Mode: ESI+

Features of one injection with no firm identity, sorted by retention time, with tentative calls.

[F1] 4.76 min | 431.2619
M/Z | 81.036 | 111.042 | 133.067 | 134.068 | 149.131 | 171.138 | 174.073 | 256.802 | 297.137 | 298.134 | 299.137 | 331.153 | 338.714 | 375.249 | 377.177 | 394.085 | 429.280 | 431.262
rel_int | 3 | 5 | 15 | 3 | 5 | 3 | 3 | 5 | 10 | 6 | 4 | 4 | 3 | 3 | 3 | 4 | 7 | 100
Best ion formula, uncertain: C20H40NaO8+. This ion alone may not settle the call.

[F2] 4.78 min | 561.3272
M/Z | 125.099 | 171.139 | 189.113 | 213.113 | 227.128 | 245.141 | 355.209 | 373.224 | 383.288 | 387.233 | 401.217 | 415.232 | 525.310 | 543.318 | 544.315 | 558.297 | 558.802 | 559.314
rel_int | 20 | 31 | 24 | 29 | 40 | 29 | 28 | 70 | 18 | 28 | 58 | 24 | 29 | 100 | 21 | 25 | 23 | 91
The ion is C28H49O11+. This scan alone may not settle the call.

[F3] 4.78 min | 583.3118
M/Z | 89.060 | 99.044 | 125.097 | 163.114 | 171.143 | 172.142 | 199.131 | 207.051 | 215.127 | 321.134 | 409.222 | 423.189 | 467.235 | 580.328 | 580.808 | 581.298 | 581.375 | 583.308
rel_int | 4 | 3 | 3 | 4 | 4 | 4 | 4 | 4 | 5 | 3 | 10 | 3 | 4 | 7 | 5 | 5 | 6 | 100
Best ion formula, uncertain: C28H48NaO11+. This ion alone may not settle the call.
